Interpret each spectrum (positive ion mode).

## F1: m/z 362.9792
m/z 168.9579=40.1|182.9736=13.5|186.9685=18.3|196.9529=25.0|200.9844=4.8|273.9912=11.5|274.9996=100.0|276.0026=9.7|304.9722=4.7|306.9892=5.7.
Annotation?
Reads as inorganic or metal-containing ion. It comes off at 0.4 min.

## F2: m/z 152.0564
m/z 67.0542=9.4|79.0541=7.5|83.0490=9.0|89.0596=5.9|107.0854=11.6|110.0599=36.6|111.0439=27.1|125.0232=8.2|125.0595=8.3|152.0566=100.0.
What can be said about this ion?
Best ion formula, uncertain: C5H6N5O+. It comes off at 0.5 min.

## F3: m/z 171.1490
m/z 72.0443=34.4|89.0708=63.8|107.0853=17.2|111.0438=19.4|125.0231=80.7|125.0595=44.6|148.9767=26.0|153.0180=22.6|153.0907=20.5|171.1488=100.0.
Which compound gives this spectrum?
Best ion formula, uncertain: C9H19N2O+. It comes off at 0.5 min.

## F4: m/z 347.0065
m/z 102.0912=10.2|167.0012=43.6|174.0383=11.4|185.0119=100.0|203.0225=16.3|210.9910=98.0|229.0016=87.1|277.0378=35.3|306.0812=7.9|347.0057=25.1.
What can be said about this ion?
Fragments with one fitting formula: 102.0912 C5H12NO+. No confident formula. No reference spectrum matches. It comes off at 0.5 min.

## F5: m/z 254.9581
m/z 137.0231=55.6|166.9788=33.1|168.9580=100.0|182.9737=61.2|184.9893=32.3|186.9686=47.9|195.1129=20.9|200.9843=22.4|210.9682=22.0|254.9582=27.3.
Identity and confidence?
Likely iron adduct ion: FeC8H7O6+. It comes off at 0.5 min.

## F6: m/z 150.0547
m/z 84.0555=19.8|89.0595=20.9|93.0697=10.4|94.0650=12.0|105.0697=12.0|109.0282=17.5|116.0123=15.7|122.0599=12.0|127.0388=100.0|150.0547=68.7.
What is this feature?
Ion formula C8H8NO2+; adduct and structure open. A better scan would help confirm this. It comes off at 0.5 min.

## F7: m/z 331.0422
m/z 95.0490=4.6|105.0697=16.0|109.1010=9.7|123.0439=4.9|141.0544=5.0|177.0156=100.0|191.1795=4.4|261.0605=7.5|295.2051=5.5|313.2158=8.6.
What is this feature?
Fragments with one fitting formula: 109.1010 C8H13+, 105.0697 C8H9+. Candidate ion formulas, none certain: C9H16O11P+, score 0.30; C11H16KO9+, score 0.27. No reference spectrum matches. It comes off at 0.5 min.

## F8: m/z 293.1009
m/z 134.0324=9.2|185.0114=6.4|201.0905=6.4 (C13H13O2+ (loss of C2H4O4))|210.9908=14.6|229.0007=13.4|229.0857=19.8 (C14H13O3+ (loss of CH2O2 + H2O))|257.0804=100.0 (C15H13O4+ (loss of 2 H2O))|258.0834=8.1|275.0908=36.1 (C15H15O5+ (loss of H2O))|293.1052=6.5.
Identity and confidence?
[M+H]+ of C15H16O6, probably Altenuene, COc1cc(O)c2c(c1)C1=CC(O)C(O)CC1(C)OC2=O. It comes off at 0.5 min.
Candidates for C15H16O6 [M+H]+, with the chance of each: Altenuene, COc1cc(O)c2c(c1)C1=CC(O)C(O)CC1(C)OC2=O, p=0.89; none of these, p=0.11

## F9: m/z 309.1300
m/z 85.0283=5.2 (C4H5O2+)|127.0391=3.9|134.0322=8.1|136.0616=100.0 (C5H6N5+ (loss of C7H11NO4))|137.0230=5.1 (C7H5O3+ (loss of C5H12N6O))|176.0427=3.9|210.9908=3.3|223.9995=13.8|242.0105=19.4|309.1302=99.7 (C12H17N6O4+ precursor).
Annotation?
Likely formula C12H16N6O4 ([M+H]+, ion C12H17N6O4+). It comes off at 0.5 min.
Candidates for C12H16N6O4 [M+H]+, with the chance of each: NECA, CCNC(=O)C1OC(n2cnc3c(N)ncnc32)C(O)C1O, p=0.27; CC(=N)OCC1OC(n2cnc3c(N)ncnc32)C(O)C1O (in silico), p=0.03; none of these, p=0.70

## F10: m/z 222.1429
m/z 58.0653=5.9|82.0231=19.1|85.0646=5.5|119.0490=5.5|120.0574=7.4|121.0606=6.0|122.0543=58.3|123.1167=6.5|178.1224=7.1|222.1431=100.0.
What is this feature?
Best ion formula, uncertain: C11H23ClNO+. What was isolated is the M+2 isotope of that ion. It comes off at 0.5 min.

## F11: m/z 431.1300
m/z 214.1072=7.6|217.0472=4.9 (C10H10NaO4+)|219.0624=100.0 (C10H12NaO4+)|220.0660=7.1|235.0572=38.0 (C10H12NaO5+ (loss of C10H12O4))|271.2048=3.6|368.0681=13.3|412.2839=4.8.
Annotation?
Likely formula C20H24O9 ([M+Na]+, ion C20H24NaO9+). It comes off at 0.5 min.

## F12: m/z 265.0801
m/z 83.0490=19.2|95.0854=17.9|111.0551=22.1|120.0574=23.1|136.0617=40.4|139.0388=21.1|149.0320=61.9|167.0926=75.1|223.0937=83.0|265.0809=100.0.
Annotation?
Fragments with one fitting formula: 139.0388 C7H7O3+, 136.0617 C5H6N5+, 111.0551 C5H7N2O+, 95.0854 C7H11+, 83.0490 C5H7O+. Often a marker: 136.0617 (protonated adenine); isomers are possible. No confident formula. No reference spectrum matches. It comes off at 0.5 min.

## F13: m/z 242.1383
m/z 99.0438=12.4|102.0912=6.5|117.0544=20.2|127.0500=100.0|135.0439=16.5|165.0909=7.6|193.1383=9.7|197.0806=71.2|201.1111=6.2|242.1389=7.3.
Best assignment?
Likely formula C12H16O4 ([M+NH4]+, ion C12H20NO4+). It comes off at 0.5 min.

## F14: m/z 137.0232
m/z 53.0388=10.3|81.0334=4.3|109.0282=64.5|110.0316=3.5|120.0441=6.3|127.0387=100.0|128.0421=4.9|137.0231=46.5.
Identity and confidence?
Ion formula C7H5O3+; adduct and structure open. It comes off at 0.5 min.

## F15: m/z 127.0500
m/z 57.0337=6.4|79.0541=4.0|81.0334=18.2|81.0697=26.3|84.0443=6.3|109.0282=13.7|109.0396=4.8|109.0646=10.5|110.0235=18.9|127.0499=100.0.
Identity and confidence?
Likely formula C5H6N2O2 ([M+H]+, ion C5H7N2O2+). It comes off at 0.5 min.

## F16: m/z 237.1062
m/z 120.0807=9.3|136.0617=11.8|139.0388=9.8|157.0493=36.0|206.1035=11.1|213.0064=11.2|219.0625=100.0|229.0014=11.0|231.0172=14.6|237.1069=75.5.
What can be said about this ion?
Fragments with one fitting formula: 120.0807 C8H10N+. No confident formula. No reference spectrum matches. It comes off at 0.5 min.

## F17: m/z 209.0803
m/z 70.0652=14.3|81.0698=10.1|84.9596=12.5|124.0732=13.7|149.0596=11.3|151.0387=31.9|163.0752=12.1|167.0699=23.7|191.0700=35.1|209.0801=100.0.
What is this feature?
Precursor loses H2O to 191.0700, C2H2O to 167.0699, CH2O2 to 163.0752, C2H4O2 to 149.0596. Fragments with one fitting formula: 81.0698 C6H9+, 70.0652 C4H8N+. Often a marker: 70.0652 (proline immonium); isomers are possible. No confident formula. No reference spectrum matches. It comes off at 0.6 min.

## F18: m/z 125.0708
m/z 55.0181=4.0 (C3H3O+ (loss of C3H6N2))|79.0541=7.7|82.0524=6.0|83.0126=3.1|84.9595=4.2|96.0680=3.6|97.0647=6.4|107.0602=3.4 (C6H7N2+ (loss of H2O))|108.0681=6.3 (C6H8N2+•)|125.0707=100.0 (C6H9N2O+ precursor).
What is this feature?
Likely formula C6H8N2O ([M+H]+, ion C6H9N2O+). It comes off at 0.6 min.

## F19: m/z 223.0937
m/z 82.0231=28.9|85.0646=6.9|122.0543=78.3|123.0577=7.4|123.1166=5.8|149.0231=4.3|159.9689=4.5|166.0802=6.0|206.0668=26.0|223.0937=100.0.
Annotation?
Best ion formula, uncertain: C10H16NaO4+. It comes off at 0.6 min.

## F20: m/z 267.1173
m/z 136.0616=11.6 (C5H6N5+ (loss of C3H10NNaO3))|154.0497=4.5|205.0806=100.0 (C6H10N6NaO+ (loss of C2H6O2))|206.0835=3.6|237.1066=9.2 (C7H14N6NaO2+ (loss of CH2O))|267.1192=5.5 (C8H16N6NaO3+ precursor).
What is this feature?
Likely formula C8H16N6O3 ([M+Na]+, ion C8H16N6NaO3+). It comes off at 0.6 min.
Candidates for C8H16N6O3 [M+Na]+, with the chance of each: COCN(COC)c1nc(N)nc(NCO)n1, p=0.47; COCNc1nc(NCO)nc(NCOC)n1, p=0.10; COCNc1nc(N)nc(N(CO)COC)n1, p=0.05; none of these, p=0.38

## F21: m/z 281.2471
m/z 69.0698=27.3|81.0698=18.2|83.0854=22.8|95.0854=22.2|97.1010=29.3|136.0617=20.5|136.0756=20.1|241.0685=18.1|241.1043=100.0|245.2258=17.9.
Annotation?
Ion formula C18H33O2+; adduct and structure open. A better scan would help confirm this. It comes off at 0.6 min.

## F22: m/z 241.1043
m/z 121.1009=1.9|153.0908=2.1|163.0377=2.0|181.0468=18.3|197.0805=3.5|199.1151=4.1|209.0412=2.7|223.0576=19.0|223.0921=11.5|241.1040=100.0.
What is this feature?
Ion formula C10H18NaO5+; adduct and structure open. Another ion of the same compound would help confirm this. It comes off at 0.6 min.

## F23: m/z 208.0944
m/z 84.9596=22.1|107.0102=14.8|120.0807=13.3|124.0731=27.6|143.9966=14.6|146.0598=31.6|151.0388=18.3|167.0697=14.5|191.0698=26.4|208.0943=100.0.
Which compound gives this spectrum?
Ion formula C9H15NNaO3+; adduct and structure open. Another ion of the same compound would help confirm this. It comes off at 0.6 min.

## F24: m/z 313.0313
m/z 81.0333=6.9 (C5H5O+)|109.0283=41.9 (C6H5O2+)|136.0615=8.7|137.0232=7.1 (C7H5O3+ (loss of C7H5NaO4))|160.0127=10.8 (C7H5NaO3+•)|177.0155=18.9 (C7H6NaO4+ (loss of C7H4O3))|180.0877=7.7|271.0784=6.0|271.1146=8.7|313.0312=100.0 (C14H10NaO7+ precursor).
What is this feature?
Likely formula C14H10O7 ([M+Na]+, ion C14H10NaO7+). A better scan would help confirm this. It comes off at 0.6 min.

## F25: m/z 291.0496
m/z 53.0388=4.2 (C4H5+)|81.0334=16.5 (C5H5O+)|109.0283=100.0 (C6H5O2+ (loss of C8H6O5))|136.0616=8.4|137.0231=24.3 (C7H5O3+ (loss of C7H6O4))|155.0334=4.8 (C7H7O4+ (loss of C7H4O3))|177.9946=4.6|182.9736=4.0|223.0938=4.8|291.0490=4.8 (C14H11O7+ precursor).
What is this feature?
Likely formula C14H10O7 ([M+H]+, ion C14H11O7+). It comes off at 0.6 min.

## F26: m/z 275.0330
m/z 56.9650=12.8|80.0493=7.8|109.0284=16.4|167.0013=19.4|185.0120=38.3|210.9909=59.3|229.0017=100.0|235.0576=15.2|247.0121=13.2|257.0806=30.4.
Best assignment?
Fragments with one fitting formula: 109.0284 C6H5O2+, 80.0493 C5H6N+. No confident formula. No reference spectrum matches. It comes off at 0.7 min.

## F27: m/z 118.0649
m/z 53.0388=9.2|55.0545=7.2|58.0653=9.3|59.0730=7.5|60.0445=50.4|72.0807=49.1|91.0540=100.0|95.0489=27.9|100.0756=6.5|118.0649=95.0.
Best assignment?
Best ion formula, uncertain: C8H8N+. It comes off at 0.7 min.

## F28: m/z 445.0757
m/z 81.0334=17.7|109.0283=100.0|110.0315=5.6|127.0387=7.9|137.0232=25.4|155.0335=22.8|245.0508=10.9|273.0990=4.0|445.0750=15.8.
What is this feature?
Fragments with one fitting formula: 155.0335 C7H7O4+, 127.0387 C6H7O3+, 109.0283 C6H5O2+, 81.0334 C5H5O+. No confident formula. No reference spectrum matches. It comes off at 0.7 min.

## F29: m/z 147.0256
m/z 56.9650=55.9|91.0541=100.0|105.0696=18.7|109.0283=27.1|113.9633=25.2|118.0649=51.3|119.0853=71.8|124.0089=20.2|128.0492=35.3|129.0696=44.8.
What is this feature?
No confident formula. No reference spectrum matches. It comes off at 0.7 min.

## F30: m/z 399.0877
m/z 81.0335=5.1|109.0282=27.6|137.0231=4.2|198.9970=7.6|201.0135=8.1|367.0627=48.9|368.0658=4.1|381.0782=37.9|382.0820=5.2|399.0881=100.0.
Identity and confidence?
Precursor loses H2O to 381.0782, CH4O to 367.0627. Fragments with one fitting formula: 109.0282 C6H5O2+, 81.0335 C5H5O+. Candidate ion formulas, none certain: C16H20ClN4O4S+, score 0.11. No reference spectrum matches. It comes off at 0.7 min.

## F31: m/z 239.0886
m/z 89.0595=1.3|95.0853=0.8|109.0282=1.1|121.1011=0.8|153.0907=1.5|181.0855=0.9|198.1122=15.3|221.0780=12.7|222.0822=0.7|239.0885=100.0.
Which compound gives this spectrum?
Ion formula C10H16NaO5+; adduct and structure open. Another ion of the same compound would help confirm this. It comes off at 0.7 min.

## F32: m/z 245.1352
m/z 60.0446=12.9 (C2H6NO+ (loss of C6H11N5O2))|81.0334=7.6|109.0283=28.1|151.0725=43.0|163.0725=9.3 (C6H7N6+ (loss of C2H10O3))|165.0881=100.0 (C6H9N6+ (loss of C2H8O3))|181.0832=8.4 (C6H9N6O+ (loss of C2H8O2))|195.0986=68.7 (C7H11N6O+ (loss of CH6O2))|227.1248=22.2 (C8H15N6O2+ (loss of H2O))|229.0012=9.3.
Which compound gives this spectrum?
Best ion formula, uncertain: C8H17N6O3+. It comes off at 0.7 min.
Candidates for C8H16N6O3 [M+H]+, with the chance of each: COCNc1nc(NCO)nc(NCOC)n1, p=0.30; COCN(COC)c1nc(N)nc(NCO)n1, p=0.18; none of these, p=0.52

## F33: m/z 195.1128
m/z 70.0651=14.2 (C4H8N+ (loss of C6H7NO2))|71.0127=12.2 (C3H3O2+ (loss of C7H12N2))|81.0334=93.8 (C5H5O+ (loss of C5H10N2O))|109.0283=100.0 (C6H5O2+ (loss of C4H10N2))|127.0387=24.4|136.0391=14.5 (C7H6NO2+ (loss of C3H9N))|137.0232=13.7|154.0496=40.6|155.0336=62.3|195.1130=48.0 (C10H15N2O2+ precursor).
Best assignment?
Best ion formula, uncertain: C10H15N2O2+. It comes off at 0.7 min.

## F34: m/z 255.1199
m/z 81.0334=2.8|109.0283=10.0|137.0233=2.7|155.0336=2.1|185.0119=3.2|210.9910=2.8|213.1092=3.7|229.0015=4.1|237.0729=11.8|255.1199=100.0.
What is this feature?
Ion formula C11H20NaO5+; adduct and structure open. Another ion of the same compound would help confirm this. It comes off at 0.8 min.

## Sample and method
Species: Alternaria
MS platform: Q Exactive
Extract: ethyl acetate
Material: fungal culture extract
Time: 3 weeks
Method: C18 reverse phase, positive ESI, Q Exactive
Data set: Chemical and Genetic Fungal Diversity
Keywords: LCMS, ALTERNARIA
